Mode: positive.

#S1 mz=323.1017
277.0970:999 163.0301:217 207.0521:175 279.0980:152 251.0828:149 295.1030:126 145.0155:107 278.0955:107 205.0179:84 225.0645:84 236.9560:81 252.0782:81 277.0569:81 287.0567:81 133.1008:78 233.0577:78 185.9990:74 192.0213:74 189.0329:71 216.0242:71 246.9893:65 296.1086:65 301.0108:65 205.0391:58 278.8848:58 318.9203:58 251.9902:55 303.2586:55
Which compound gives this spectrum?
Losses from the precursor: CH2O2 to 277.0970. Candidate ion formulas, none certain: C10H19N4O6S+ (score 0.10, explains 70%). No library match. Retention time: 1.4 min.

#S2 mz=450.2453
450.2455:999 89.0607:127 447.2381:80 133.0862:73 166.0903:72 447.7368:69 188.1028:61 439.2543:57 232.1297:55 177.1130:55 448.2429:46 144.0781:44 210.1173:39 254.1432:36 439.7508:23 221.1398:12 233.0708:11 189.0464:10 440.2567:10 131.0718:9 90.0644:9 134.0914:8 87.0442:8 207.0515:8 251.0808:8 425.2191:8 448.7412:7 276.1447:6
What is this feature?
By mass alone: 89.0607 C4H9O2+, 87.0442 C4H7O2+. Formula: undetermined. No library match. Retention time: 3.2 min.

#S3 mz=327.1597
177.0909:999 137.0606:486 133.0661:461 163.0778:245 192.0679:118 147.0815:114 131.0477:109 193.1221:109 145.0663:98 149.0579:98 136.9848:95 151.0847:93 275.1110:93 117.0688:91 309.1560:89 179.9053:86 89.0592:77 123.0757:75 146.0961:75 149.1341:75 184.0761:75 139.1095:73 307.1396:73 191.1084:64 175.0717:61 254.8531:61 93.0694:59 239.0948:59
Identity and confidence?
Ion C20H23O4+, likely [M+H]+ of C20H22O4; structure open. Retention time: 3.8 min.
Assigned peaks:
93.0694 C7H9+
133.0661 C9H9O+
137.0606 C8H9O2+
145.0663 C10H9O+
147.0815 C10H11O+
177.0909 C11H13O2+
191.1084 C12H15O2+
193.1221 C12H17O2+

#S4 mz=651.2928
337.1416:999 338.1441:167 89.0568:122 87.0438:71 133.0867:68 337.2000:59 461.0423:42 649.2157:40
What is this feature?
Ion formula probably C38H44NaO8+. Retention time: 3.8 min.
Assigned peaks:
87.0438 C4H7O2+
337.1416 C19H22NaO4+
337.2000 C17H30NaO5+

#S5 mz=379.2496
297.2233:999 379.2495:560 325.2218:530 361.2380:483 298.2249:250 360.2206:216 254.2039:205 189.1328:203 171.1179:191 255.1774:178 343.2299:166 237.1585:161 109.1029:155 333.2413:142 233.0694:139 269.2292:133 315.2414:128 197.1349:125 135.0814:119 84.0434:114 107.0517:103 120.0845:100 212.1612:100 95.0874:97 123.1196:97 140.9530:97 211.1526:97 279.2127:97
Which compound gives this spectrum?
Ion C22H35O5+, likely [M+H]+ of C22H34O5; structure open. Retention time: 4.0 min.

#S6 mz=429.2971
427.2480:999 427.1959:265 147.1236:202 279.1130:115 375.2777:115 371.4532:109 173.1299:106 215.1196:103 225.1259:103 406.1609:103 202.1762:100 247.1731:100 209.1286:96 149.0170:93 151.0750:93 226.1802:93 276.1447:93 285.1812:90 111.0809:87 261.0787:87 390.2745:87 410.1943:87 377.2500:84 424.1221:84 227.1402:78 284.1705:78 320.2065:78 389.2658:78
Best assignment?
By mass alone: 111.0809 C7H11O+. Formula: undetermined. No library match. Retention time: 4.3 min.

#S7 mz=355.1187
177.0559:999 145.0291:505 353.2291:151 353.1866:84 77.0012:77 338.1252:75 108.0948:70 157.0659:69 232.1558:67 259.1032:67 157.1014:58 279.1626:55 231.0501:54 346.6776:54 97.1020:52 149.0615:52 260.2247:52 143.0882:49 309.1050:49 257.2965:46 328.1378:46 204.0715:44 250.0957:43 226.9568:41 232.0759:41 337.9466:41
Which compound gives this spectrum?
Ion C20H19O6+, likely [M+H]+ of C20H18O6; structure open. Retention time: 4.5 min.
Assigned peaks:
145.0291 C9H5O2+
157.0659 C11H9O+
157.1014 C12H13+
177.0559 C10H9O3+

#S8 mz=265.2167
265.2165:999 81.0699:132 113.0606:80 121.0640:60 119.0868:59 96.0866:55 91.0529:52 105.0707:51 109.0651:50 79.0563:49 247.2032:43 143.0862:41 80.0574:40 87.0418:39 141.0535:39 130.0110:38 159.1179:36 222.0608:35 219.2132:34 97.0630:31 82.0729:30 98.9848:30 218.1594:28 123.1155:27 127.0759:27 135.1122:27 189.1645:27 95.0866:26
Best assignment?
Composition C17H29O2+; not identified further. Retention time: 5.3 min.

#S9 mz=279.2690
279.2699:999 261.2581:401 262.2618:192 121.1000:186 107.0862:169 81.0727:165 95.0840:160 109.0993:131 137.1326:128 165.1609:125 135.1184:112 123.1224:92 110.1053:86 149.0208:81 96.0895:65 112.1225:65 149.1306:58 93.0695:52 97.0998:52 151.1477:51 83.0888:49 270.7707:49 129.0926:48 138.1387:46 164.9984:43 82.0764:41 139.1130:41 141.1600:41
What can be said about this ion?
Composition C19H35O+; not identified further. Retention time: 6.5 min.

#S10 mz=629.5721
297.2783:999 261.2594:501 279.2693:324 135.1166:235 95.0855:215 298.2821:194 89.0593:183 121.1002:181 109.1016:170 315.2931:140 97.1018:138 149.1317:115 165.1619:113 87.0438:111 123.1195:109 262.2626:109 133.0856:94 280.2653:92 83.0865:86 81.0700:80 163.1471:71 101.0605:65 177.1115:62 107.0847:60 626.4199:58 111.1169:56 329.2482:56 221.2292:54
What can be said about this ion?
By mass alone: 135.1166 C10H15+, 111.1169 C8H15+, 109.1016 C8H13+, 101.0605 C5H9O2+, 97.1018 C7H13+, 95.0855 C7H11+, 89.0593 C4H9O2+, 87.0438 C4H7O2+, 83.0865 C6H11+, 81.0700 C6H9+. Formula: undetermined. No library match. Retention time: 6.5 min.

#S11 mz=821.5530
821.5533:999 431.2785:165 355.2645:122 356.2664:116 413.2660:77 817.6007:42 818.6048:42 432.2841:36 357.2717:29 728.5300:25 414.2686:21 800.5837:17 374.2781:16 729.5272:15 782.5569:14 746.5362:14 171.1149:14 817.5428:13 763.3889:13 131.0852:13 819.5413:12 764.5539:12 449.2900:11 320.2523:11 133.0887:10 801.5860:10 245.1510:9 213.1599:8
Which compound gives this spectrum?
Ion formula probably C48H78NaO9+. Retention time: 6.6 min.
Assigned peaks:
131.0852 C10H11+
245.1510 C14H22NaO2+
355.2645 C24H35O2+
413.2660 C24H38NaO4+
729.5272 C42H74NaO8+ (loss of C6H4O)
821.5533 precursor

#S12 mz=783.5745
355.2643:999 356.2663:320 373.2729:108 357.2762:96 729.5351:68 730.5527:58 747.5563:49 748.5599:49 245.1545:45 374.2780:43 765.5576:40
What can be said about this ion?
Ion formula probably C48H79O8+. A better scan would help confirm this. Retention time: 6.7 min.
Structure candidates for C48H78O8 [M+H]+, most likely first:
0.10 CC(CCC(=O)OC1CCC2(C)C(C1)CC(O)C1C2CC(O)C2(C)C(C(C)CCC(=O)O)CCC12)C1CCC2C3C(O)CC4CC(O)CCC4(C)C3CCC12C
0.10 CC(CCC(=O)OC1CCC2(C)C(C1)CC(O)C1C2CC(O)C2(C)C(C(C)CCC(=O)O)CCC12)C1CCC2C3CCC4CC(O)CCC4(C)C3CC(O)C12C
0.09 CC(CCC(=O)O)C1CCC2C3C(O)CC4CC(OC(=O)CCC(C)C5CCC6C7C(O)CC8CC(O)CCC8(C)C7CC(O)C56C)CCC4(C)C3CCC12C
0.03 CC(CCC(=O)O)C1CCC2C3C(O)CC4CC(O)(C(CC(=O)O)C(C)C5CCC6C7C(O)CC8CC(O)CCC8(C)C7CCC56C)CCC4(C)C3CCC12C
0.68 other
Assigned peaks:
245.1545 C16H21O2+
355.2643 C24H35O2+
729.5351 C44H73O8+ (loss of C4H6)
747.5563 C48H75O6+ (loss of 2 H2O)

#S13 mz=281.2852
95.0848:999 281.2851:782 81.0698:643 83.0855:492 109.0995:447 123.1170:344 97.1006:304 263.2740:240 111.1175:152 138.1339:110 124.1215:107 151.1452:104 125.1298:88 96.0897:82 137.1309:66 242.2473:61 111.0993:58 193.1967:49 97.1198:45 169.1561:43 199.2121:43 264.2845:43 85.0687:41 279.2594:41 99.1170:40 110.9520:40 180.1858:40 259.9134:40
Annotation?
Ion formula probably C19H37O+. Another ion of the same compound would help confirm this. Retention time: 6.9 min.
Assigned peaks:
81.0698 C6H9+
83.0855 C6H11+
97.1006 C7H13+
99.1170 C7H15+
111.1175 C8H15+
123.1170 C9H15+
193.1967 C14H25+ (loss of C5H12O)
263.2740 C19H35+ (loss of H2O)
281.2851 precursor

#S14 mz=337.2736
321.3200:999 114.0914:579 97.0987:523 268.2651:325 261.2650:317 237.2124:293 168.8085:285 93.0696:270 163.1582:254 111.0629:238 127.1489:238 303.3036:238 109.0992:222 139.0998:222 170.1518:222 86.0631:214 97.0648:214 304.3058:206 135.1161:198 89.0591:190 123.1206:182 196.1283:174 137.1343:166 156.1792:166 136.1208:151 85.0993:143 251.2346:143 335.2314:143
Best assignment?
Ion formula probably C21H37O3+. Some main peaks are unassigned, so the spectrum may be mixed. Retention time: 8.4 min.

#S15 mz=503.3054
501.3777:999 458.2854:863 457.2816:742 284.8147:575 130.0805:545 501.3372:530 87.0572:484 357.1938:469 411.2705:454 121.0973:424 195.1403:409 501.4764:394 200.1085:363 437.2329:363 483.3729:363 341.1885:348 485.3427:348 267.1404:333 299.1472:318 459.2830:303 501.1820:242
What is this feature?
Losses from the precursor: CH3NO to 458.2854. By mass alone: 121.0973 C4H13N2O2+. Formula: undetermined. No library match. Retention time: 10.1 min.

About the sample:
Species: Homo sapiens
MS platform: maXis impact HD
Sample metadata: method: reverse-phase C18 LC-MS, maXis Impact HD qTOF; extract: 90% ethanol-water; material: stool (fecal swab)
Title: American Gut Phase 1 - Metabolomics
Accession: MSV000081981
